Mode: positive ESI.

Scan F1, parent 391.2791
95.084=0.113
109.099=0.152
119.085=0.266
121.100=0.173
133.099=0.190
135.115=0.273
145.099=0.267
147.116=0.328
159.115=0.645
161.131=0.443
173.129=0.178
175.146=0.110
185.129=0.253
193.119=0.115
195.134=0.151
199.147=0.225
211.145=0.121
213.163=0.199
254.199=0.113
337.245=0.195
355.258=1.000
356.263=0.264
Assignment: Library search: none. Formula: undetermined. Mass differences fit 2 H2O to 355.258, 3 H2O to 337.245. Observed at 4.8 min.

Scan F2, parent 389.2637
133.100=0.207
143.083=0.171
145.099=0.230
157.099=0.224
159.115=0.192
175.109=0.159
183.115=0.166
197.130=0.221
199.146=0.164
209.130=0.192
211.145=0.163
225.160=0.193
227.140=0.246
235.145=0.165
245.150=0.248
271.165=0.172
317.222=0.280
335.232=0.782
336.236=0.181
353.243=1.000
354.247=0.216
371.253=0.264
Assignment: Best ion formula, uncertain: C24H37O4+. This scan alone may not settle the call. Some main peaks are unassigned, so the spectrum may be mixed. Observed at 4.9 min.

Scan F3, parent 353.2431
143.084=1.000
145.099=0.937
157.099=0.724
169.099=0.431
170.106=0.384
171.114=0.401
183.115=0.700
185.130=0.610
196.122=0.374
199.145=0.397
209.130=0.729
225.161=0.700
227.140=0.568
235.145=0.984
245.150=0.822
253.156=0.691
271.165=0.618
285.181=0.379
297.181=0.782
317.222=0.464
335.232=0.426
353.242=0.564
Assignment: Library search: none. Formula: undetermined. Mass differences fit H2O to 335.232, 2 H2O to 317.222, C4H8 to 297.181, C5H8 to 285.181. Observed at 4.9 min.

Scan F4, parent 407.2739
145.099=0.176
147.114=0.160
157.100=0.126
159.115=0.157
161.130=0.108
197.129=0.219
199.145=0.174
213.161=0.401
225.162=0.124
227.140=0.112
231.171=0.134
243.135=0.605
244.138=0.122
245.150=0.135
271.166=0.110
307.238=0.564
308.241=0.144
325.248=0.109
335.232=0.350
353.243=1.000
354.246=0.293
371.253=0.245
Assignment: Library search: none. Formula: undetermined. Mass differences fit 2 H2O to 371.253, 3 H2O to 353.243. Observed at 4.9 min.

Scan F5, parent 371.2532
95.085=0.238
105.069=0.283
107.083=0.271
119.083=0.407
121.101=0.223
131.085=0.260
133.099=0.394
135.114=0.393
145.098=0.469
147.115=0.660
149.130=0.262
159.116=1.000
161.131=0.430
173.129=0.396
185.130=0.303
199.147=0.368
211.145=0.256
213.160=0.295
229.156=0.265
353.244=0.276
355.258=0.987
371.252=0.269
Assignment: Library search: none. Tentative formulas, best first: C19H35N2O5+, score 0.63. Top candidate: [M+H]+ of C19H34N2O5. If C19H35N2O5+: assigned ions: 353.244 C19H33N2O4+, 229.156 C11H21N2O3+, 213.160 C11H21N2O2+, 211.145 C11H19N2O2+, 185.130 C9H17N2O2+, 173.129 C8H17N2O2+, 161.131 C7H17N2O2+, 159.116 C12H15+, 149.130 C6H17N2O2+, 147.115 C6H15N2O2+, 145.098 C6H13N2O2+, 135.114 C5H15N2O2+, 133.099 C5H13N2O2+, 131.085 C10H11+, 121.101 C9H13+, 119.083 C4H11N2O2+, 107.083 C3H11N2O2+, 105.069 C8H9+, 95.085 C7H11+. Mass differences fit H2O to 353.244. Observed at 4.9 min.

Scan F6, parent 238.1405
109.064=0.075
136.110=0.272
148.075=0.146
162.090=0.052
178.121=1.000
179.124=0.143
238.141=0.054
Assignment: Ion C13H20NO3+, likely [M+H]+ of C13H19NO3; structure open. (p = 0.84). Observed at 5.0 min.
Annotated peaks: m/z 178.121 C11H16NO+ (C2H4O2 lost) | m/z 162.090 C10H12NO+ (C3H8O2 lost) | m/z 148.075 C9H10NO+ (C4H10O2 lost) | m/z 109.064 C7H9O+

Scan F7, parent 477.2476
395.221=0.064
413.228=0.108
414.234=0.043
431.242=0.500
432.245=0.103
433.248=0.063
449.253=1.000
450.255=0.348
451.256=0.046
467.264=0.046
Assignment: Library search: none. Formula: undetermined. Mass differences fit CO to 449.253, CH2O2 to 431.242. Observed at 5.4 min.

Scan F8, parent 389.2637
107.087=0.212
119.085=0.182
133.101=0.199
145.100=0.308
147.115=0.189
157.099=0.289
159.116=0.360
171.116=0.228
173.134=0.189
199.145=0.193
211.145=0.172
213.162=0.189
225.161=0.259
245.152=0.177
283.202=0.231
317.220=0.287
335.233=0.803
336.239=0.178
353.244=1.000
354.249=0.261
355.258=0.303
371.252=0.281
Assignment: The ion is C24H37O4+. This scan alone may not settle the call. Observed at 5.5 min.

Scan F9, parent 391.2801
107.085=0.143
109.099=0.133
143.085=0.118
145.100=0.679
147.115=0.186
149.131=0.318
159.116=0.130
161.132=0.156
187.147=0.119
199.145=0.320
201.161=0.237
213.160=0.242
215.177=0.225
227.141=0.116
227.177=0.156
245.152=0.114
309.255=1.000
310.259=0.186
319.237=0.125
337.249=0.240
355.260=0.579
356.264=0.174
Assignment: Ion C24H39O4+, likely [M+H]+ of C24H38O4; structure open. Class: Steroids and steroid derivatives. This scan alone may not settle the call. (p = 0.87). Observed at 5.7 min.
Annotated peaks: m/z 355.260 C24H35O2+ (2 H2O lost) | m/z 337.249 C24H33O+ (3 H2O lost) | m/z 309.255 C23H33+ (CH6O4 lost) | m/z 245.152 C16H21O2+ | m/z 187.147 C14H19+ | m/z 161.132 C12H17+ | m/z 159.116 C12H15+ | m/z 149.131 C11H17+ | m/z 145.100 C11H13+ | m/z 143.085 C11H11+ | m/z 107.085 C8H11+
Candidates for C24H38O4 [M+H]+, with the chance of each: Apocholic acid, CC(CCC(=O)O)C1CCC2=C3CCC4CC(O)CCC4(C)C3CC(O)C21C: 0.30 | CC(CCC(=O)O)C1CCC2C3CCC4CCCCC4(C)C3C(=O)C(O)C12C: 0.07 | 3beta-Hydroxy-11-oxo-5beta-cholan-24-oic Acid, CC(CCC(=O)O)C1CCC2C3CCC4CC(O)CCC4(C)C3C(=O)CC12C: 0.05 | 3a,7k-chenodeoxy-cholic-acid, CC(CCC(=O)O)C1CCC2C3C(=O)CC4CC(O)CCC4(C)C3CCC12C: 0.04 | not listed: 0.54

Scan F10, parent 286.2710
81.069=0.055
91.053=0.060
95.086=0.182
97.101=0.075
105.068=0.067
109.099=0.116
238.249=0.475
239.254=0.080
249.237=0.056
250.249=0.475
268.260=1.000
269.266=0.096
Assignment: Best ion formula, uncertain: C17H36NO2+. This scan alone may not settle the call. Observed at 5.8 min.

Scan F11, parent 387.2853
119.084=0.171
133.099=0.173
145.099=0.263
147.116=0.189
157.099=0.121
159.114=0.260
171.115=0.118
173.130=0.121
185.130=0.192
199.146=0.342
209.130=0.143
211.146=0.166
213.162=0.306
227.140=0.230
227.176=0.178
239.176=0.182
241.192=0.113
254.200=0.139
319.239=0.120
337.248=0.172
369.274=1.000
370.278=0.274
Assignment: Best ion formula, uncertain: C25H39O3+. Another ion of the same compound would help confirm this. Some main peaks are unassigned, so the spectrum may be mixed. Observed at 5.9 min.

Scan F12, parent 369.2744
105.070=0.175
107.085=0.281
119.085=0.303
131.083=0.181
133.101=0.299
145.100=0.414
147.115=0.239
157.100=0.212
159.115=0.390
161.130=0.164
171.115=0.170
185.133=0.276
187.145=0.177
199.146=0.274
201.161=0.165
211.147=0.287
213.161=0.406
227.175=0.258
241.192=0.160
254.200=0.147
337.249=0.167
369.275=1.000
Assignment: Ion C25H37O2+, likely [M+H-2H2O]+ of C25H40O4; structure open. Class: Steroids and steroid derivatives. (p = 0.79). Observed at 5.9 min.
Annotated peaks: m/z 211.147 C16H19+ | m/z 199.146 C15H19+ | m/z 185.133 C14H17+ | m/z 171.115 C13H15+ | m/z 157.100 C12H13+ | m/z 145.100 C11H13+ | m/z 133.101 C10H13+ | m/z 119.085 C9H11+ | m/z 107.085 C8H11+ | m/z 105.070 C8H9+

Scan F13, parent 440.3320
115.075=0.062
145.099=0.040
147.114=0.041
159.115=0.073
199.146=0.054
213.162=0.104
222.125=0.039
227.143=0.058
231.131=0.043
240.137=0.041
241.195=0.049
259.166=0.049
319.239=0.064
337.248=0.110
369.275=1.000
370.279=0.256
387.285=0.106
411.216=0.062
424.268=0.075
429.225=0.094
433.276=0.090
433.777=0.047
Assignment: Likely Cholic Acid, Methyl Ester, COC(=O)CCC(C)C1CCC2C3C(O)CC4CC(O)CCC4(C)C3CC(O)C12C or a close isomer (C25H42O5, [M+NH4]+). Class: Steroids and steroid derivatives. (p = 0.88). Observed at 6.0 min.
Annotated peaks: m/z 369.275 C25H37O2+ (H9NO3 lost) | m/z 241.195 C18H25+ | m/z 240.137 C16H18NO+ | m/z 227.143 C16H19O+ | m/z 213.162 C16H21+ | m/z 159.115 C12H15+ | m/z 115.075 C6H11O2+
Candidates for C25H42O5 [M+NH4]+, with the chance of each: Cholic Acid, Methyl Ester, COC(=O)CCC(C)C1CCC2C3C(O)CC4CC(O)CCC4(C)C3CC(O)C12C: 0.26 | CC(CC(C)C1CCC2C3C(O)CC4CC(O)CCC4(C)C3CC(O)C12C)C(=O)O: 0.06 | COC(=O)CCC(C)C1CC(O)C2C3C(O)CC4CC(O)CCC4(C)C3CCC12C: 0.03 | not listed: 0.65

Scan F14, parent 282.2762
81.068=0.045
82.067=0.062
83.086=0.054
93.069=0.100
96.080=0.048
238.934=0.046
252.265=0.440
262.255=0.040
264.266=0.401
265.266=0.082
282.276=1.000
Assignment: Best ion formula, uncertain: C18H36NO+. Possibly formed in the source. (p = 0.71). Observed at 6.1 min.
Annotated peaks: m/z 264.266 C18H34N+ (H2O lost) | m/z 96.080 C6H10N+ | m/z 93.069 C7H9+ | m/z 83.086 C6H11+ | m/z 82.067 C5H8N+ | m/z 81.068 C6H9+

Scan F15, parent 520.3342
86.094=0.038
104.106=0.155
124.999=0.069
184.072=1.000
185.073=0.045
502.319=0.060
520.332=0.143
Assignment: Tentatively the lipid LPC 18:2 (C26H50NO7P, [M+H]+). (p = 0.67). Observed at 6.3 min.
Annotated peaks: m/z 184.072 C5H15NO4P+ | m/z 124.999 C2H6O4P+ | m/z 104.106 C5H14NO+

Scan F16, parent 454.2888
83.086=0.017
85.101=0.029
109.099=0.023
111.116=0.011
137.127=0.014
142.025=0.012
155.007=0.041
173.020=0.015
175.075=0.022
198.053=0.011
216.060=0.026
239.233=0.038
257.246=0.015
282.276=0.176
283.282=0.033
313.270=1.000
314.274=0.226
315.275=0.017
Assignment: The ion is C21H45NO7P+. This scan alone may not settle the call. Observed at 6.4 min.

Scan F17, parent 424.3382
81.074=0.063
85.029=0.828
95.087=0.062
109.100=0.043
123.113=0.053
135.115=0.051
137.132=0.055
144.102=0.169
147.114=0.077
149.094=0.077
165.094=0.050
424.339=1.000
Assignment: The ion is C25H46NO4+. Class: Fatty Acyls. This scan alone may not settle the call. (p = 0.96). Observed at 6.7 min.
Annotated peaks: m/z 424.339 precursor | m/z 144.102 C7H14NO2+ | m/z 137.132 C10H17+ | m/z 109.100 C8H13+ | m/z 95.087 C7H11+ | m/z 85.029 C4H5O2+

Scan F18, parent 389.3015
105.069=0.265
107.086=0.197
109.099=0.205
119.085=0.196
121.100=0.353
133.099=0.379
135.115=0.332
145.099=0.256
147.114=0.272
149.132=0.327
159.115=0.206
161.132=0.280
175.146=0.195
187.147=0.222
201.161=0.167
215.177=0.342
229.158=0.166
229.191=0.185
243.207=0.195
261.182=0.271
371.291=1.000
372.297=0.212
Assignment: The ion is C25H41O3+. Class: Steroids and steroid derivatives. This scan alone may not settle the call. (p = 0.97). Observed at 7.0 min.
Annotated peaks: m/z 371.291 C25H39O2+ (H2O lost) | m/z 229.158 C16H21O+ | m/z 187.147 C14H19+ | m/z 161.132 C12H17+ | m/z 149.132 C11H17+ | m/z 121.100 C9H13+ | m/z 119.085 C9H11+ | m/z 107.086 C8H11+ | m/z 105.069 C8H9+
Candidates for C25H42O4 [M+H-H2O]+, with the chance of each: Methyl Deoxycholate, COC(=O)CCC(C)C1CCC2C3CCC4CC(O)CCC4(C)C3CC(O)C12C: 0.20 | COC1CCC2(C)C(CCC3C2CC(O)C2(C)C(C(C)CCC(=O)O)CCC32)C1: 0.03 | not listed: 0.77

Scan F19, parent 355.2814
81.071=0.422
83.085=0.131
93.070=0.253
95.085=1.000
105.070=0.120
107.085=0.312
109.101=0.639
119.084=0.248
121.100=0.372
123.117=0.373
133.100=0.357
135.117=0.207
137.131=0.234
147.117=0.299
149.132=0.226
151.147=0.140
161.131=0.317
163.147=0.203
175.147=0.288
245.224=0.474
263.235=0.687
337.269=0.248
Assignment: Ion C21H39O4+, likely [M+H]+ of C21H38O4; structure open. (p = 0.95). Observed at 7.6 min.
Annotated peaks: m/z 263.235 C18H31O+ (C3H8O3 lost) | m/z 245.224 C18H29+ | m/z 175.147 C13H19+ | m/z 163.147 C12H19+ | m/z 161.131 C12H17+ | m/z 151.147 C11H19+ | m/z 149.132 C11H17+ | m/z 147.117 C11H15+ | m/z 137.131 C10H17+ | m/z 135.117 C10H15+ | m/z 133.100 C10H13+ | m/z 123.117 C9H15+ | m/z 121.100 C9H13+ | m/z 119.084 C9H11+ | m/z 109.101 C8H13+ | m/z 107.085 C8H11+ | m/z 105.070 C8H9+ | m/z 95.085 C7H11+ | m/z 93.070 C7H9+ | m/z 83.085 C6H11+ | m/z 81.071 C6H9+

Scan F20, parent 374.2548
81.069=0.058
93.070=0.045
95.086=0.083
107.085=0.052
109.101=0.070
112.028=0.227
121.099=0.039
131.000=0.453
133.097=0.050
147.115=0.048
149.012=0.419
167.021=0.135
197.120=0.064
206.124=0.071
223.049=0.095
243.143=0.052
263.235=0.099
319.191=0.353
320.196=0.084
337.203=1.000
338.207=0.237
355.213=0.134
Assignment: Best ion formula, uncertain: C19H36NO6+. This spectrum alone may not be enough to confirm it. Some main peaks are unassigned, so the spectrum may be mixed. Observed at 7.6 min.

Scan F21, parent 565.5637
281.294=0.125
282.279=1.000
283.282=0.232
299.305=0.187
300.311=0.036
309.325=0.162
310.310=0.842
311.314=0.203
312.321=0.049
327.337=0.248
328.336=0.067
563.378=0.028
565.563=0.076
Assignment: Likely N-[2-(hexadecanoylamino)ethyl]octadecanamide, CCCCCCCCCCCCCCCCCC(=O)NCCNC(=O)CCCCCCCCCCCCCCC or a close isomer (C36H72N2O2, [M+H]+). Class: Fatty Acyls. (p = 0.73). Observed at 9.5 min.
Annotated peaks: m/z 565.563 precursor | m/z 327.337 C20H43N2O+ | m/z 310.310 C20H40NO+ | m/z 309.325 C20H41N2+ | m/z 299.305 C18H39N2O+ | m/z 282.279 C18H36NO+ | m/z 281.294 C18H37N2+
Candidates for C36H72N2O2 [M+H]+, with the chance of each: N-[2-(hexadecanoylamino)ethyl]octadecanamide, CCCCCCCCCCCCCCCCCC(=O)NCCNC(=O)CCCCCCCCCCCCCCC: 0.73 | not listed: 0.27

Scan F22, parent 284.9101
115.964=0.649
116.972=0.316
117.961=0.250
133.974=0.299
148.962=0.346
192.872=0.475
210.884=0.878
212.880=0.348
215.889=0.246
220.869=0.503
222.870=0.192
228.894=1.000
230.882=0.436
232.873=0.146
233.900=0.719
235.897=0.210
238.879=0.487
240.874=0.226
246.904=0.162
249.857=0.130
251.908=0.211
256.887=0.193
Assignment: Reads as inorganic or metal-containing ion. (p = 0.80). Observed at 10.6 min.

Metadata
Source: Mus musculus
MS platform: impact
Study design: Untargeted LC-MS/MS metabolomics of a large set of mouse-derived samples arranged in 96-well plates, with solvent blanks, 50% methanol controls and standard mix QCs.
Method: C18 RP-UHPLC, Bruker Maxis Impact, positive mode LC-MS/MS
